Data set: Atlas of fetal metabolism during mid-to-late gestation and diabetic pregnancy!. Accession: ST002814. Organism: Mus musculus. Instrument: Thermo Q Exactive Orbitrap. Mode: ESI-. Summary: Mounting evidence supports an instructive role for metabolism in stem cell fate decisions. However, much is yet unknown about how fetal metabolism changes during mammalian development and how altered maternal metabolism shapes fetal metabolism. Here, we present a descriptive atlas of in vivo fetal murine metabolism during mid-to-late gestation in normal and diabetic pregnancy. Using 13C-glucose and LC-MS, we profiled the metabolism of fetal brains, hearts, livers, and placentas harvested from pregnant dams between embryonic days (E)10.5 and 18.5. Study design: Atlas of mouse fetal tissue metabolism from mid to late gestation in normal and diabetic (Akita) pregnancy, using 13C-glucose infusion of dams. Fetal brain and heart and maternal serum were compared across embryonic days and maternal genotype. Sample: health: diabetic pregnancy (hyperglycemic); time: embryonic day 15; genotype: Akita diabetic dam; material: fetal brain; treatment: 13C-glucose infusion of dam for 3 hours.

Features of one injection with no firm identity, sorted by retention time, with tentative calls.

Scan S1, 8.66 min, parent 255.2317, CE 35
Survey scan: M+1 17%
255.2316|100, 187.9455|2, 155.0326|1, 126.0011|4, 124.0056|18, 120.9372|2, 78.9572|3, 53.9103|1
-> Ion C16H31O2-, likely [M-H]- of C16H32O2; structure open.

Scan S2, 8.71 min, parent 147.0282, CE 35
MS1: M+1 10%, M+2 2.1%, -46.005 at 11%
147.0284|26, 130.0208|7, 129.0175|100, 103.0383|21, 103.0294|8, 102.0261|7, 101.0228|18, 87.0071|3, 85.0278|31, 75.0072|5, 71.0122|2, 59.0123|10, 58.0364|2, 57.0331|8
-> The ion is C5H7O5-.

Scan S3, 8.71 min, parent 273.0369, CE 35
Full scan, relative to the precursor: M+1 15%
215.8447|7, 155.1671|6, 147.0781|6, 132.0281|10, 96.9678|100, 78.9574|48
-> The ion is C7H14O9P-. A better scan would help confirm this. Some main peaks are unassigned, so the spectrum may be mixed.

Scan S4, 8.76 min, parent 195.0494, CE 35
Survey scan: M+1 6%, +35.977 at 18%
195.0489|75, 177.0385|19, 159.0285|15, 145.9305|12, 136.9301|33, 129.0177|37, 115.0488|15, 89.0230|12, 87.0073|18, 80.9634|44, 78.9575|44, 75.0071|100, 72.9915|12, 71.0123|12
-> Losses from the precursor: H2O to 177.0385, 2 H2O to 159.0285. No formula scored well. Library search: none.

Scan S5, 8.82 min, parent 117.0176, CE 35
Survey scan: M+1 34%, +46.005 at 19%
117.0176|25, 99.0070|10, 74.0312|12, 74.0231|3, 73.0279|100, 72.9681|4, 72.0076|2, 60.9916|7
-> Losses from the precursor: H2O to 99.0070, CO2 to 73.0279. No formula scored well. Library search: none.

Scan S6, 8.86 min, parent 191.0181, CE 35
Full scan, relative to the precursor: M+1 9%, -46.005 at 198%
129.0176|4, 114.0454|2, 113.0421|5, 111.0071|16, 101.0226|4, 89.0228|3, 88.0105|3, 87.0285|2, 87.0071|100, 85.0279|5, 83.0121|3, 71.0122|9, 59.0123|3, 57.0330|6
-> The ion is C6H7O7-. Some main peaks are unassigned, so the spectrum may be mixed.

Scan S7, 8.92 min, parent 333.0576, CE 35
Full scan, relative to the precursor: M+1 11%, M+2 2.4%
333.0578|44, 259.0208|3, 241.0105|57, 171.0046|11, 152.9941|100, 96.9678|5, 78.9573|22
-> Ion formula probably C9H18O11P-. This ion alone may not settle the call. Some main peaks are unassigned, so the spectrum may be mixed.

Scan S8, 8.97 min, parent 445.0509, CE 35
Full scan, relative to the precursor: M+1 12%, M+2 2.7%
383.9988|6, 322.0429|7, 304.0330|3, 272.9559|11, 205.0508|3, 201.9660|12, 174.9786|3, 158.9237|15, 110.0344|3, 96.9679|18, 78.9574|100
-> [M-H]- of C11H20N4O11P2, probably Cdp-ethanolamine, NCCOP(=O)(O)OP(=O)(O)OCC1OC(n2ccc(N)nc2=O)C(O)C1O. Some main peaks are unassigned, so the spectrum may be mixed.

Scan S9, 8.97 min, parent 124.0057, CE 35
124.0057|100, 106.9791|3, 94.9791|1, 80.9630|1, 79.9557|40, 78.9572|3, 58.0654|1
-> Reads as inorganic or metal-containing ion. Estimated probability 0.80.

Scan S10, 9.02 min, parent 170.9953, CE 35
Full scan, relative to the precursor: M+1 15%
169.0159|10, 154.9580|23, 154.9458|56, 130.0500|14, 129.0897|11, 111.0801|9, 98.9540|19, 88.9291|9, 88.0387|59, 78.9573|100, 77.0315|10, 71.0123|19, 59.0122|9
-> Reads as inorganic or metal-containing ion. A better scan would help confirm this. Estimated probability 0.78.

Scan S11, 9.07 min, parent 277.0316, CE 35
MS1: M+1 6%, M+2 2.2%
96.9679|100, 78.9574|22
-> The ion is C6H14O10P-. Some main peaks are unassigned, so the spectrum may be mixed.

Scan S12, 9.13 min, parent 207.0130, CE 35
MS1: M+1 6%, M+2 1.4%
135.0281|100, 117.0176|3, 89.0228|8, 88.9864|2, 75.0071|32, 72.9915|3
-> Ion formula probably C6H7O8-. A better scan would help confirm this. Some main peaks are unassigned, so the spectrum may be mixed.

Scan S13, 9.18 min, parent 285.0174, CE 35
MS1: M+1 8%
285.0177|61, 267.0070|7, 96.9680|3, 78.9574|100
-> Reads as inorganic or metal-containing ion. Estimated probability 0.80.

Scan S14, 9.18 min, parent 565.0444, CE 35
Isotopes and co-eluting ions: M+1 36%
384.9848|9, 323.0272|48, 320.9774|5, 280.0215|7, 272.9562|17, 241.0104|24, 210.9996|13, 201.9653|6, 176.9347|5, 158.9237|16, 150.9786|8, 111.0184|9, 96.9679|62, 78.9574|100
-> The ion is C15H23N2O17P2-. Some main peaks are unassigned, so the spectrum may be mixed.

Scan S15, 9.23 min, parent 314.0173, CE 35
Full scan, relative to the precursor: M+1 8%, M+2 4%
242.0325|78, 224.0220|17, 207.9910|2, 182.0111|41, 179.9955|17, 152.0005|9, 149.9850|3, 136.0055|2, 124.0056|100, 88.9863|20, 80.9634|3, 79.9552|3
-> The ion is C8H12NO10S-.

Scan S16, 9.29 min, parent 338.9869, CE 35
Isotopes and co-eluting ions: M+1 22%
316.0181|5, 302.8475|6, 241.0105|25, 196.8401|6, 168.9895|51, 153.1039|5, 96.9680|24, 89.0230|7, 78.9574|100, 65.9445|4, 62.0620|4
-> The ion at 168.9895 would be the monomer if this is a proton-bound dimer. Losses from the precursor: H3PO4 to 241.0105. No formula scored well. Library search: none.

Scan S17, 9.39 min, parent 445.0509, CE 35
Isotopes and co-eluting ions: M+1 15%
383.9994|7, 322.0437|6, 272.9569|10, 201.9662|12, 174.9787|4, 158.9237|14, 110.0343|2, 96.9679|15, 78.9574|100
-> [M-H]- of C11H20N4O11P2, probably Cdp-ethanolamine, NCCOP(=O)(O)OP(=O)(O)OCC1OC(n2ccc(N)nc2=O)C(O)C1O. Some main peaks are unassigned, so the spectrum may be mixed.

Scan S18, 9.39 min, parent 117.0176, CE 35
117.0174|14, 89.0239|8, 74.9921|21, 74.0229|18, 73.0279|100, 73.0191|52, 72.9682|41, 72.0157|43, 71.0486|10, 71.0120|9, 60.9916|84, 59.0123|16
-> Losses from the precursor: CO2 to 73.0279. Fragments with one fitting formula: 89.0239 C3H5O3-. No formula scored well. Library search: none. The spectrum may be mixed.

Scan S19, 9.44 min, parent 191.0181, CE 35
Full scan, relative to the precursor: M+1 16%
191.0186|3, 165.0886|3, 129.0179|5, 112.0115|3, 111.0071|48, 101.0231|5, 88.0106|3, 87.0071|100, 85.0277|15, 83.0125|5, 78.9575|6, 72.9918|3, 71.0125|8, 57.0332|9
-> The ion is C6H7O7-. A better scan would help confirm this. Some main peaks are unassigned, so the spectrum may be mixed.

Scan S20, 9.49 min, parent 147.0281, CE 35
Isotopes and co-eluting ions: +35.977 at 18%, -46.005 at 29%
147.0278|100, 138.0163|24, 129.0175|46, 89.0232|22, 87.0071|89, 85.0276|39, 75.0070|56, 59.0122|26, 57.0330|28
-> Losses from the precursor: H2O to 129.0175, C2H4O2 to 87.0071. No formula scored well. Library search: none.

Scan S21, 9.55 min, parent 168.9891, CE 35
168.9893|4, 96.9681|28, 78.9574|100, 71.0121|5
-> The ion is C3H6O6P-. A better scan would help confirm this. Some main peaks are unassigned, so the spectrum may be mixed. The spectrum may be mixed.

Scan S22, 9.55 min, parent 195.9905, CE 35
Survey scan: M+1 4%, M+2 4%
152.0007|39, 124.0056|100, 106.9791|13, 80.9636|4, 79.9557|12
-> Ion C4H6NO6S-, likely [M-H]- of C4H7NO6S; structure open. Some main peaks are unassigned, so the spectrum may be mixed.

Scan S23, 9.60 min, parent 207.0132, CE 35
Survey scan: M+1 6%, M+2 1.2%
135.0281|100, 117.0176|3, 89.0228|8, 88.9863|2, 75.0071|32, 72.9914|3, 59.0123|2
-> Ion formula probably C6H7O8-. A better scan would help confirm this. Some main peaks are unassigned, so the spectrum may be mixed.

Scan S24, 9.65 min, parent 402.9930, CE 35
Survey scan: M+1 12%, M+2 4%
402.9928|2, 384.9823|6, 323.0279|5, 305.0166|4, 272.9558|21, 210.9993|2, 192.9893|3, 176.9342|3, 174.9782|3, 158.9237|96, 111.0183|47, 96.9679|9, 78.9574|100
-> The ion is C9H13N2O12P2-. Some main peaks are unassigned, so the spectrum may be mixed.

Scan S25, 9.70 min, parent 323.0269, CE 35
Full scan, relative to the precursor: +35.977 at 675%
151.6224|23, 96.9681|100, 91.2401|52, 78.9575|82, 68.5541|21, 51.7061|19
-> Ion C9H12N2O9P-, likely [M-H]- of C9H13N2O9P; structure open. Some main peaks are unassigned, so the spectrum may be mixed.

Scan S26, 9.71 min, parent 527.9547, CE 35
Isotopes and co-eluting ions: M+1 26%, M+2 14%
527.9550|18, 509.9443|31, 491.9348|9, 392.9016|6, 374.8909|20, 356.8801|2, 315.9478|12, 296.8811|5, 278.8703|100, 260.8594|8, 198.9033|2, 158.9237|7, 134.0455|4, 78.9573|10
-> Reads as inorganic or metal-containing ion. Estimated probability 0.80.

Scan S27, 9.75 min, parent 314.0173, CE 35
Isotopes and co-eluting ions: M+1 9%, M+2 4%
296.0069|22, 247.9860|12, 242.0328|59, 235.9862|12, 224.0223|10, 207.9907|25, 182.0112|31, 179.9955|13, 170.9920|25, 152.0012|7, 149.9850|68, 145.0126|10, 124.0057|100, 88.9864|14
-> The ion is C8H12NO10S-.

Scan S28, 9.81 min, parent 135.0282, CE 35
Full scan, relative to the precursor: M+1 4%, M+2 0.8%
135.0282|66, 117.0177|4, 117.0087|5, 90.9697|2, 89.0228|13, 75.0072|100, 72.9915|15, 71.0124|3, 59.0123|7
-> The ion is C4H7O5-. Some main peaks are unassigned, so the spectrum may be mixed.

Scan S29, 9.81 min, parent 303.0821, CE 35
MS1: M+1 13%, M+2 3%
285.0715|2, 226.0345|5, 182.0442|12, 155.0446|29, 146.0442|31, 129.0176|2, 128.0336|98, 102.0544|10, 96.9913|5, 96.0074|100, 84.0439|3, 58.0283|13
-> Likely spaglumic acid, CC(=O)NC(CC(=O)O)C(=O)NC(CCC(=O)O)C(=O)O or a close isomer (C11H16N2O8, [M-H]-).
